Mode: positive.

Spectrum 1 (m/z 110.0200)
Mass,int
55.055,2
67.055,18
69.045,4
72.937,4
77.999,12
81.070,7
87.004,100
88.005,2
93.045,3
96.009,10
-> Likely magnesium adduct ion: MgC2H4N3O+. A better scan would help confirm this. Estimated probability 0.90. RT = 4.4 min

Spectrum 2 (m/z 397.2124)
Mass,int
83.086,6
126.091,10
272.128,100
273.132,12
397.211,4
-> Tentative composition C23H29N2O4+. Estimated probability 0.67. RT = 4.4 min

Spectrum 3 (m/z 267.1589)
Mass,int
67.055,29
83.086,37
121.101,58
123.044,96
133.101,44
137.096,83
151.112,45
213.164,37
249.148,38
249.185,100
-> Precursor loses H2O to 249.148, C6H10O4 to 121.101. C15H23O4+; most likely C15H22O4 as [M+H]+. No structure assigned. Estimated probability 0.94. RT = 4.4 min.
Possible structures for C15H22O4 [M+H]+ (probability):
O=C(O)CCCCCCCCc1ccc(O)c(O)c1 0.22
O=C(O)CCCCCCCCc1cc(O)cc(O)c1 (in silico) 0.03
not listed 0.75

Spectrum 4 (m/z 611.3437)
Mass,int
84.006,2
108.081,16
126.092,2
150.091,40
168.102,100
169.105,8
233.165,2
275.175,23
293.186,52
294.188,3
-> Tentative composition C33H47N4O7+. A better scan would help confirm this. Estimated probability 0.83. RT = 4.5 min

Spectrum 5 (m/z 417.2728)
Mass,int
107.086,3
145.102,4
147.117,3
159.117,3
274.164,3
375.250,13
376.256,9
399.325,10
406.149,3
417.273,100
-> The ion is C22H38N2NaO4+. This ion alone may not settle the call. RT = 4.5 min

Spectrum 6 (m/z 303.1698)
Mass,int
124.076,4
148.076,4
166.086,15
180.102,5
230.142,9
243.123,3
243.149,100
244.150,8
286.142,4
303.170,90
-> Precursor loses C2H4O2 to 243.149. [M+H]+ of C17H22N2O3; a weak lead is CCC1=C(C)C(=O)NC1=Cc1[nH]c(C)c(CCC(=O)O)c1C or something close to it. Likely class: Tetrapyrroles and derivatives. Estimated probability 0.51. RT = 4.6 min.
Possible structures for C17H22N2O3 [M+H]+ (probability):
CCC1=C(C)C(=O)NC1=Cc1[nH]c(C)c(CCC(=O)O)c1C 0.29
CCC1=C(CC)C(=Cc2[nH]cc(CCC(=O)O)c2C)NC1=O 0.05
CCC1=C(C)C(=O)NC1=Cc1cc(C)c(CCCC(=O)O)[nH]1 0.04
not listed 0.62

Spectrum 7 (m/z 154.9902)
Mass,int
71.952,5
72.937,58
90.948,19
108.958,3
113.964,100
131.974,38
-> Likely inorganic or metal-containing ion. Estimated probability 0.80. RT = 4.6 min

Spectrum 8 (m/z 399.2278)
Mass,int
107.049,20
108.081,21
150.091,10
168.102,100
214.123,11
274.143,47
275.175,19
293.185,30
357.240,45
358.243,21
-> C23H31N2O4+; most likely C23H30N2O4 as [M+H]+. No structure assigned. A better scan would help confirm this. Estimated probability 0.79. RT = 4.6 min

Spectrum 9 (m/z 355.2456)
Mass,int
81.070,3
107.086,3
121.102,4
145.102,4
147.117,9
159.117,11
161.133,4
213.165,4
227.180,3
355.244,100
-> Fragments with one fitting formula: 161.133 C12H17+, 159.117 C12H15+, 147.117 C11H15+, 145.102 C11H13+, 121.102 C9H13+. Ranked ion formulas (unconfirmed): C24H35S+, score 0.10; C18H36NaO5+, score 0.08. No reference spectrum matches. RT = 4.6 min

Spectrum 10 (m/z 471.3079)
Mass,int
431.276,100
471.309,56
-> Tentative composition C27H44NaO5+. Estimated probability 0.51. RT = 4.7 min

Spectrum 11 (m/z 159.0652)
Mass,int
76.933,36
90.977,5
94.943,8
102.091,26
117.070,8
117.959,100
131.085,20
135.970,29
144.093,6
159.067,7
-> Likely inorganic or metal-containing ion. A better scan would help confirm this. Estimated probability 0.78. RT = 4.7 min

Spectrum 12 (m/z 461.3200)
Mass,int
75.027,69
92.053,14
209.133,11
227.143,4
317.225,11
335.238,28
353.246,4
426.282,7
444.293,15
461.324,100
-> Precursor loses NH3 to 444.293. Ranked ion formulas (unconfirmed): C27H45N2O2S+, score 0.52. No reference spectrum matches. RT = 4.8 min

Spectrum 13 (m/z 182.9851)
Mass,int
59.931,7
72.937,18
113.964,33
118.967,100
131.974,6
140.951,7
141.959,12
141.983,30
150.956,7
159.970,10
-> Likely inorganic or metal-containing ion. Estimated probability 0.80. RT = 4.8 min

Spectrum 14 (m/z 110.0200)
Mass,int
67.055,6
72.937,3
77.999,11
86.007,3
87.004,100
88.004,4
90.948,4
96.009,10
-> Likely magnesium adduct ion: MgC2H4N3O+. A better scan would help confirm this. Estimated probability 0.90. RT = 4.9 min

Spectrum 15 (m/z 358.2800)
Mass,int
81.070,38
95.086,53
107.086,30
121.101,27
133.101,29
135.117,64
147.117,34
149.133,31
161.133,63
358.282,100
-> Fragments with one fitting formula: 149.133 C11H17+, 147.117 C11H15+, 135.117 C10H15+, 95.086 C7H11+, 81.070 C6H9+. No confident formula. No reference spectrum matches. RT = 5.0 min

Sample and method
Organism or sample type: Rattus
Instrument: Q Exactive
Preparation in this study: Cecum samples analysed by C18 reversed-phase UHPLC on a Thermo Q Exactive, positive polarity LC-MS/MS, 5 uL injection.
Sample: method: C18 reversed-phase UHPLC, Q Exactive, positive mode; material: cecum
Study: SEED - Rat Cecum
